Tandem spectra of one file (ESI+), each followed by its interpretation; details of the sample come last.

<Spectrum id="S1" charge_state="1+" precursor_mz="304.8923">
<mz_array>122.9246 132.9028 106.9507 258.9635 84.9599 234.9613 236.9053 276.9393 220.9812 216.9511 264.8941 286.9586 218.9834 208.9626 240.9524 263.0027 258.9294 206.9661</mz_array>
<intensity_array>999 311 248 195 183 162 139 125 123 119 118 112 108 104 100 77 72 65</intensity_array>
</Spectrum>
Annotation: Likely inorganic or metal-containing ion. Retention time: 17 s.

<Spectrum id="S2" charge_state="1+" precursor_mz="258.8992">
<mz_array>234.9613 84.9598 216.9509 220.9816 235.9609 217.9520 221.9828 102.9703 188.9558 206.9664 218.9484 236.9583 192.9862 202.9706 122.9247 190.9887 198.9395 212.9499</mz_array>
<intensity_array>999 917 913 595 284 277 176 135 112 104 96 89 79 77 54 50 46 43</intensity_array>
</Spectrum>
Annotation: Likely inorganic or metal-containing ion. Retention time: 17 s.

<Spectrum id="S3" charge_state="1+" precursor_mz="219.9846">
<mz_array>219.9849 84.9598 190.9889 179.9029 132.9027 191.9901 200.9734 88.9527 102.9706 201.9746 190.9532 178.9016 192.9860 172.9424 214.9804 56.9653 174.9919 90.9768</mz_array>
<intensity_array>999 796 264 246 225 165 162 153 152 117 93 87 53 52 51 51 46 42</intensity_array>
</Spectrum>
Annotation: Likely inorganic or metal-containing ion. Retention time: 20 s.

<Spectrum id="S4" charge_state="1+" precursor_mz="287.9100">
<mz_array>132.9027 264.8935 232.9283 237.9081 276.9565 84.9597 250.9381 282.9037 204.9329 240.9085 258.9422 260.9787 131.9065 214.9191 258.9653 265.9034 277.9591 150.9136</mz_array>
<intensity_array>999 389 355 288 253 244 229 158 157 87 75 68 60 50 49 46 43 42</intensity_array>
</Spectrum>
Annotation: Likely inorganic or metal-containing ion. Retention time: 22 s.

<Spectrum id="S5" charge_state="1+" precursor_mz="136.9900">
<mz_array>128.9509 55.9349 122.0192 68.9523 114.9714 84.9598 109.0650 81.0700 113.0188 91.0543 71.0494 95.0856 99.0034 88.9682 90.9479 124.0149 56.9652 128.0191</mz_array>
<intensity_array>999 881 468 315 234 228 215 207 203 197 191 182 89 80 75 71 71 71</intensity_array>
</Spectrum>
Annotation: Formula: undetermined. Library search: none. Retention time: 25 s.

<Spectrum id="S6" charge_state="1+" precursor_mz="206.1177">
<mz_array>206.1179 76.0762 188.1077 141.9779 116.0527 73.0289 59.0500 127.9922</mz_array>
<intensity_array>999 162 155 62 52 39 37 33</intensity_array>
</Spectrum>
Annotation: Precursor loses H2O to 188.1077. Fragment formulas: 188.1077 C12H14NO+, 76.0762 C3H10NO+. Likely formula C12H15NO2 ([M+H]+, ion C12H16NO2+). Retention time: 31 s.
Ranked candidates for C12H15NO2 [M+H]+: 2-piperidinobenzoic acid, O=C(O)c1ccccc1N1CCCCC1, p=10%; other, p=90%

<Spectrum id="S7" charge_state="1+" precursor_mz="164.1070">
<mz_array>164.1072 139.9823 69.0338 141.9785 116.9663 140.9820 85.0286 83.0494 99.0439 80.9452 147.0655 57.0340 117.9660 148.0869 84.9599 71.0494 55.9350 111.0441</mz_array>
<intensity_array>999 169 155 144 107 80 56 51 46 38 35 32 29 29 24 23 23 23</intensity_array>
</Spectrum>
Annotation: Best ion formula, uncertain: C10H14NO+. Retention time: 33 s.

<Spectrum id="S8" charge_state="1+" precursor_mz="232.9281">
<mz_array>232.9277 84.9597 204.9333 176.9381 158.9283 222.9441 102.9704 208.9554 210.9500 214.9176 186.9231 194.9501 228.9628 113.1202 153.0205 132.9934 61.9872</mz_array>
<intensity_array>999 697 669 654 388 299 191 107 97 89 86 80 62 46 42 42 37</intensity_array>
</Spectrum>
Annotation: Likely inorganic or metal-containing ion. Retention time: 52 s.

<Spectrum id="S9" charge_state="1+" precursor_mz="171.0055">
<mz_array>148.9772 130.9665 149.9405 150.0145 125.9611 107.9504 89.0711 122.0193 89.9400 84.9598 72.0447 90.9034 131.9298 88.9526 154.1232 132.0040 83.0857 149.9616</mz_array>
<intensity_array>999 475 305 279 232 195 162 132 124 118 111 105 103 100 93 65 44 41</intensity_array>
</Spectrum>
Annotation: Likely inorganic or metal-containing ion. Retention time: 84 s.

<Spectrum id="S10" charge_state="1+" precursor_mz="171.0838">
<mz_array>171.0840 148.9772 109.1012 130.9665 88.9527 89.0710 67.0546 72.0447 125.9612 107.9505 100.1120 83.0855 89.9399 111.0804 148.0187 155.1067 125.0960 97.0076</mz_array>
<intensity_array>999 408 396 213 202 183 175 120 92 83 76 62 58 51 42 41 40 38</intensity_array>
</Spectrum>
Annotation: By mass alone: 109.1012 C8H13+, 89.0710 C3H9N2O+, 83.0855 C6H11+, 72.0447 C3H6NO+, 67.0546 C5H7+. Formula: undetermined. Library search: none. Retention time: 117 s.

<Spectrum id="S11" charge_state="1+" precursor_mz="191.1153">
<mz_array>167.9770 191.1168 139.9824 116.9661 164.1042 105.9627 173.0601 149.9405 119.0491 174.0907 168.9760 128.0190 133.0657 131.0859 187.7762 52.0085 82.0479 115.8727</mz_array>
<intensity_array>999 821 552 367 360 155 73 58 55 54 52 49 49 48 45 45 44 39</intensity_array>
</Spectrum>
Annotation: Precursor loses HCN to 164.1042. The ion is C9H16N2NaO+. This ion alone may not settle the call. Some main peaks are unassigned, so the spectrum may be mixed. Retention time: 126 s.

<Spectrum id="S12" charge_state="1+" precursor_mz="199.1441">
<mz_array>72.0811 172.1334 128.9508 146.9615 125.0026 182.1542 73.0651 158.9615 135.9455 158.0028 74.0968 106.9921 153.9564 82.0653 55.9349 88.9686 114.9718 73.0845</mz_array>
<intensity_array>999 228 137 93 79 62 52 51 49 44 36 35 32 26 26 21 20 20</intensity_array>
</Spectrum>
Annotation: Precursor loses HCN to 172.1334. Main product ions: 172.1334 C9H18NO2+, 72.0811 C4H10N+. Best ion formula, uncertain: C10H19N2O2+. Retention time: 126 s.

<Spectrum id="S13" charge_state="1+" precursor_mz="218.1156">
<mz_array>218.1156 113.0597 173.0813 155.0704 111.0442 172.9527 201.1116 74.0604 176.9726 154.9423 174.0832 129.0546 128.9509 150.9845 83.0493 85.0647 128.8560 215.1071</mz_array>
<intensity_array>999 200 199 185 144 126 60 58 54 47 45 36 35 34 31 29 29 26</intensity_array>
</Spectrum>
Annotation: Main product ions: 113.0597 C6H9O2+, 111.0442 C6H7O2+, 83.0493 C5H7O+, 74.0604 C3H8NO+. Likely formula C11H17NO2 ([M+Na]+, ion C11H17NNaO2+). Retention time: 128 s.

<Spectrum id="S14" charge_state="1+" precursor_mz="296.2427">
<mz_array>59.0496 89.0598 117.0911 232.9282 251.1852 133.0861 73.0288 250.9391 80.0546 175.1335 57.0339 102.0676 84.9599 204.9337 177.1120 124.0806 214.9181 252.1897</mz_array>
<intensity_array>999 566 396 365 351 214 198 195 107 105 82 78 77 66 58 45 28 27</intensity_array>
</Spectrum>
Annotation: Precursor loses C2H7N to 251.1852. Assigned ions: 117.0911 C6H13O2+, 89.0598 C4H9O2+, 59.0496 C3H7O+. Likely formula C14H30O5 ([M+NH4]+, ion C14H34NO5+). Retention time: 128 s.
Ranked candidates for C14H30O5 [M+NH4]+: CCOCC(C)OCC(C)OCC(C)OCC(C)O, p=39%; 2-[2-[2-(2-ethoxypropoxy)propoxy]propoxy]propan-1-ol, CCOC(C)COC(C)COC(C)COC(C)CO, p=23%; other, p=38%

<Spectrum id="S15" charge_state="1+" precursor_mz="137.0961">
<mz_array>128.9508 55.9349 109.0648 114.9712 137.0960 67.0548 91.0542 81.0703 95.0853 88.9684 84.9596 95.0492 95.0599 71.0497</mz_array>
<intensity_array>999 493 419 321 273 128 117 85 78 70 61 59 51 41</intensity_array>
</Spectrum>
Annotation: Precursor loses C2H4 to 109.0648, C2H6O to 91.0542. Peaks explained: 109.0648 C7H9O+, 67.0548 C5H7+. Best ion formula, uncertain: C9H13O+. Retention time: 128 s.

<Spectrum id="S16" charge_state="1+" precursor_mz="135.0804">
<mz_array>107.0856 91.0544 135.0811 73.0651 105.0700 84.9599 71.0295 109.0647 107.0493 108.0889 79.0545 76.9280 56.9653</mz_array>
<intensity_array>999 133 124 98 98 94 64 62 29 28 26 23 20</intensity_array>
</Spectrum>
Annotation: Precursor loses CO to 107.0856. Peaks explained: 107.0856 C8H11+, 91.0544 C7H7+. Likely formula C9H10O ([M+H]+, ion C9H11O+). Class: Benzene and substituted derivatives. Retention time: 135 s.
Ranked candidates for C9H10O [M+H]+: 3,4-Dimethylbenzaldehyde, Cc1ccc(C=O)cc1C, p=15%; 2,4-Dimethylbenzaldehyde, Cc1ccc(C=O)c(C)c1, p=7%; 3,5-Dimethylbenzaldehyde, Cc1cc(C)cc(C=O)c1, p=4%; other, p=74%

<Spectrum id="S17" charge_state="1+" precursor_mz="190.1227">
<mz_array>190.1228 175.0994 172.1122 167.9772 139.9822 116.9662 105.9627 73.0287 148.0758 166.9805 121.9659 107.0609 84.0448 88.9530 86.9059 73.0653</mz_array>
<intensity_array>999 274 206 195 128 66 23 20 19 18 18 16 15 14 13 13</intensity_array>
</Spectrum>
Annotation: Precursor loses H2O to 172.1122. Main product ions: 172.1122 C12H14N+, 148.0758 C9H10NO+, 84.0448 C4H6NO+. Likely formula C12H15NO ([M+H]+, ion C12H16NO+). Retention time: 142 s.

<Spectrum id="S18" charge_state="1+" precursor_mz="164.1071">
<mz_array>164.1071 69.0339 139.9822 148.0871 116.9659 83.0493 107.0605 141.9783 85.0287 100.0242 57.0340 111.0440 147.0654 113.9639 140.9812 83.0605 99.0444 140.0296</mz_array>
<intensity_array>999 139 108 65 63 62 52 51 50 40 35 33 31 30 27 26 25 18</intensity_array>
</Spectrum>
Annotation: Best ion formula, uncertain: C10H14NO+. Retention time: 145 s.

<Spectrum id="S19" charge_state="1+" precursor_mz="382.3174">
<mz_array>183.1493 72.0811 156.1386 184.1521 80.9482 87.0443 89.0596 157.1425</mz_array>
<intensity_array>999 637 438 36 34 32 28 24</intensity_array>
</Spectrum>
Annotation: Best ion formula, uncertain: C20H40N5O2+. This ion alone may not settle the call. Retention time: 151 s.

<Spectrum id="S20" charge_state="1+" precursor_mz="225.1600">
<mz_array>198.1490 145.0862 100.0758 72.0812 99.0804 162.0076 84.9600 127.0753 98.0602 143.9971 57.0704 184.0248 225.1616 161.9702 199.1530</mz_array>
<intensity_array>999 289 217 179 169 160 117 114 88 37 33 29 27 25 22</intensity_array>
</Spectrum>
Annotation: Precursor loses HCN to 198.1490. Fragments: 198.1490 C11H20NO2+, 100.0758 C5H10NO+, 72.0812 C4H10N+. Best ion formula, uncertain: C12H21N2O2+. Retention time: 163 s.

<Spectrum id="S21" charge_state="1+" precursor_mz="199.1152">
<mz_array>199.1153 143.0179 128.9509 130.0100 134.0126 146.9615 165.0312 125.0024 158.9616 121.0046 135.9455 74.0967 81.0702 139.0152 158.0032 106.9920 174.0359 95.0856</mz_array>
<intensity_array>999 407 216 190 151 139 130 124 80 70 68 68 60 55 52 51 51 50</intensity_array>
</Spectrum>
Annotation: The ion is C11H19OS+. This scan alone may not settle the call. Some main peaks are unassigned, so the spectrum may be mixed. Retention time: 163 s.

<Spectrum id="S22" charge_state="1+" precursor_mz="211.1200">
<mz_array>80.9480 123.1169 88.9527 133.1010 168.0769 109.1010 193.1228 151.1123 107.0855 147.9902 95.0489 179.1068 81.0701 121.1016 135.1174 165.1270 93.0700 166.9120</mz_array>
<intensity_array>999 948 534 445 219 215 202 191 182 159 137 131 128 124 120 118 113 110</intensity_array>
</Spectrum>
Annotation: By mass alone: 168.0769 C7H10N3O2+, 151.1123 C10H15O+, 133.1010 C10H13+, 109.1010 C8H13+, 107.0855 C8H11+. Formula: undetermined. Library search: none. Retention time: 168 s.

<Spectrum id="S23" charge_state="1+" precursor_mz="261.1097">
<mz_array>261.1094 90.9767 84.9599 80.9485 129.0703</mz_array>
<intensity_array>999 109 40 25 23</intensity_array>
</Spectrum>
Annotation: Best ion formula, uncertain: C13H18NaO4+. This scan alone may not settle the call. Retention time: 178 s.

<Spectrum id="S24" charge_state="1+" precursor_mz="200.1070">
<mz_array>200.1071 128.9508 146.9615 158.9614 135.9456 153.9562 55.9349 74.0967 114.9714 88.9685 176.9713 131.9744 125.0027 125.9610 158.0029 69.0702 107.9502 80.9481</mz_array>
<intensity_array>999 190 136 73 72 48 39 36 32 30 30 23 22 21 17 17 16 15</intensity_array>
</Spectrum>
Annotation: Best ion formula, uncertain: C13H14NO+. The call may need more than this one scan. Retention time: 183 s.

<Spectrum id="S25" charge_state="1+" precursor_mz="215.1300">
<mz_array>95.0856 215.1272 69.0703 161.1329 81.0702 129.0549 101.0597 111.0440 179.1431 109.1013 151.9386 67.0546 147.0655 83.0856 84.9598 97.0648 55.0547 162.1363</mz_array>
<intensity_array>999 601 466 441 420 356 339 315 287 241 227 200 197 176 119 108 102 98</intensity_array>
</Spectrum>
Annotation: By mass alone: 161.1329 C12H17+, 129.0549 C6H9O3+, 95.0856 C7H11+, 81.0702 C6H9+, 69.0703 C5H9+. Formula: undetermined. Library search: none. Retention time: 184 s.

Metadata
Source given for the study: environmental samples
MS platform: Q Exactive
Preparation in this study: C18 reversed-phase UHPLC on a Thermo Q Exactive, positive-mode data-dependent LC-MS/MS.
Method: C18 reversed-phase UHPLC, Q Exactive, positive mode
Dataset: EMP 500 Metabolomics
Keywords: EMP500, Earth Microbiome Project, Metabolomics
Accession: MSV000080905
